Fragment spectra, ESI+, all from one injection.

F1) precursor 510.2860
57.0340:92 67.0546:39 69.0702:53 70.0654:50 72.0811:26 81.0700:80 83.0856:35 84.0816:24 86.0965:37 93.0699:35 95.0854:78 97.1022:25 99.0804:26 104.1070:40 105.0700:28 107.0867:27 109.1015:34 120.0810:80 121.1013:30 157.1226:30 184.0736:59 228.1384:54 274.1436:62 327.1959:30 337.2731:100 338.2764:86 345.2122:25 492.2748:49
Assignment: Precursor loses H2O to 492.2748. Low-mass fragments fit 121.1013 C9H13+, 120.0810 C8H10N+, 109.1015 C8H13+, 107.0867 C8H11+, 105.0700 C8H9+, 104.1070 C5H14NO+, 97.1022 C7H13+, 95.0854 C7H11+, 93.0699 C7H9+, 86.0965 C5H12N+, 84.0816 C5H10N+, 83.0856 C6H11+, 81.0700 C6H9+, 72.0811 C4H10N+, 70.0654 C4H8N+, 69.0702 C5H9+, 67.0546 C5H7+, 57.0340 C3H5O+. Formula candidates: C23H45NO9P+ (100% of fragment height); C28H41NNaO6+ (100% of fragment height). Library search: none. Observed at 317 s.

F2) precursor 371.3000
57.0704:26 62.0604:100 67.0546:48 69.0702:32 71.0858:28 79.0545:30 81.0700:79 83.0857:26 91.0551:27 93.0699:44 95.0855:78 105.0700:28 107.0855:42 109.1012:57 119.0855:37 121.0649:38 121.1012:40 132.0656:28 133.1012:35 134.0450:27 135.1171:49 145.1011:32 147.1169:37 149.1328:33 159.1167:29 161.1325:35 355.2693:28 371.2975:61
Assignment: Low-mass fragments fit 161.1325 C12H17+, 159.1167 C12H15+, 149.1328 C11H17+, 147.1169 C11H15+, 145.1011 C11H13+, 135.1171 C10H15+, 133.1012 C10H13+, 132.0656 C5H10NO3+, 121.1012 C9H13+, 119.0855 C9H11+, 109.1012 C8H13+, 107.0855 C8H11+, 105.0700 C8H9+, 95.0855 C7H11+, 93.0699 C7H9+, 91.0551 C7H7+, 83.0857 C6H11+, 81.0700 C6H9+, 79.0545 C6H7+, 71.0858 C5H11+, 69.0702 C5H9+, 67.0546 C5H7+, 62.0604 C2H8NO+, 57.0704 C4H9+. Formula candidates: C19H39N4O3+ (100% of fragment height). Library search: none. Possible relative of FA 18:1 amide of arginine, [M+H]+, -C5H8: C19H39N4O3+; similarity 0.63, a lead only. Observed at 327 s.

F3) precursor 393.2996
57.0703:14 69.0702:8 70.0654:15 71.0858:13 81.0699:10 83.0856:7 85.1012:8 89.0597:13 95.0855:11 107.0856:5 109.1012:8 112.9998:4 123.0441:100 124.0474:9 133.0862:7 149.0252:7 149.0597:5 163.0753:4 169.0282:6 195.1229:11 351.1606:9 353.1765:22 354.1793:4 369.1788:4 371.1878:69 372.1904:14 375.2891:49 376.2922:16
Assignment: Precursor loses H2O to 375.2891. Low-mass fragments fit 109.1012 C8H13+, 95.0855 C7H11+, 89.0597 C4H9O2+, 85.1012 C6H13+, 83.0856 C6H11+, 81.0699 C6H9+, 71.0858 C5H11+, 70.0654 C4H8N+, 69.0702 C5H9+, 57.0703 C4H9+. No formula scored well. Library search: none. Observed at 331 s.

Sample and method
Organism: Mus musculus
MS platform: Q Exactive
Method: RPLC positive mode Q Exactive
Genotype: Ldlr knockout
Treatment: air (control)
Time: age 10 weeks
Medium: high-fat diet
Material: feces
Health: healthy
Study: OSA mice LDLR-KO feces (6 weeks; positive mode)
